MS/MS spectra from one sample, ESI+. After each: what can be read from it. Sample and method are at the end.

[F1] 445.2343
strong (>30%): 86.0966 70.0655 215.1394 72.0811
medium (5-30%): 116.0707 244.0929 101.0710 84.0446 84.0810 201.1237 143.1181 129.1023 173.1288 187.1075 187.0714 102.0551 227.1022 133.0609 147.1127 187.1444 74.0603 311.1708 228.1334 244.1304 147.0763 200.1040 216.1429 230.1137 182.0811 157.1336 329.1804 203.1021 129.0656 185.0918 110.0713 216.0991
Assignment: By mass alone: 147.1127 C6H15N2O2+, 147.0763 C5H11N2O3+, 129.0656 C5H9N2O2+, 116.0707 C5H10NO2+, 102.0551 C4H8NO2+, 101.0710 C4H9N2O+, 86.0966 C5H12N+, 84.0810 C5H10N+, 84.0446 C4H6NO+, 74.0603 C3H8NO+, 72.0811 C4H10N+, 70.0655 C4H8N+. Commonly read as 86.0966 (leucine or isoleucine immonium), 84.0810 (lysine or pipecolate immonium), 84.0446 (glutamate or glutamine fragment), though other structures fit. Candidate ion formulas, none certain: C24H33N2O6+ (100% of fragment height). Retention time: 54 s.

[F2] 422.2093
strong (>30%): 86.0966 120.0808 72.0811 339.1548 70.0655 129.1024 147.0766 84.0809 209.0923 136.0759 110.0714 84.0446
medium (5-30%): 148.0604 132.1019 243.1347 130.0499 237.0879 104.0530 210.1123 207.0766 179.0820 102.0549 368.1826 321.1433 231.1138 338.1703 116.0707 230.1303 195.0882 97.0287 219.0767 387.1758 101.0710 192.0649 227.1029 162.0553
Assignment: By mass alone: 130.0499 C5H8NO3+, 116.0707 C5H10NO2+, 102.0549 C4H8NO2+, 101.0710 C4H9N2O+, 86.0966 C5H12N+, 84.0809 C5H10N+, 84.0446 C4H6NO+, 72.0811 C4H10N+, 70.0655 C4H8N+. Commonly read as 86.0966 (leucine or isoleucine immonium), 84.0809 (lysine or pipecolate immonium), 84.0446 (glutamate or glutamine fragment), though other structures fit. Retention time: 54 s.

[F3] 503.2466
strong (>30%): 72.0811 [C4H10N+] 86.0966 [C5H12N+] 129.1023 [C6H13N2O+] 116.0707 [C5H10NO2+] 229.1548 [C11H21N2O3+] 70.0655 [C4H8N+] 157.0973 [C7H13N2O2+] 231.1706 [C11H23N2O3+] 215.1392 [C10H19N2O3+]
medium (5-30%): 84.0445 [C4H6NO+] 132.1019 [C6H14NO2+] 118.0863 [C5H12NO2+] 201.1239 [C9H17N2O3+] 274.1762 [C12H24N3O4+] 115.0866 [C5H11N2O+] 102.0551 [C4H8NO2+] 143.0816 [C6H11N2O2+] 101.0711 [C4H9N2O+] 187.0717 87.0556 [C3H7N2O+] 84.0811 [C5H10N+] 159.0765 [C6H11N2O3+] 226.0827 [C9H12N3O4+] 110.0712 [C5H8N3+] 230.1576 143.1175 [C7H15N2O+] 242.1505 [C11H20N3O3+] 244.0923 [C9H14N3O5+] 129.0658 [C5H9N2O2+] 200.1396 [C9H18N3O2+] 273.1187 229.1180 [C10H17N2O4+] 74.0603 [C3H8NO+] 185.1647 [C10H21N2O+] 117.0742 55.0547 [C4H7+]
Assignment: Ion C20H35N6O9+, likely [M+H]+ of C20H34N6O9; structure open. A better scan would help confirm this. Retention time: 55 s.

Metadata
Sample origin: Mus musculus
Instrument: Q Exactive
Study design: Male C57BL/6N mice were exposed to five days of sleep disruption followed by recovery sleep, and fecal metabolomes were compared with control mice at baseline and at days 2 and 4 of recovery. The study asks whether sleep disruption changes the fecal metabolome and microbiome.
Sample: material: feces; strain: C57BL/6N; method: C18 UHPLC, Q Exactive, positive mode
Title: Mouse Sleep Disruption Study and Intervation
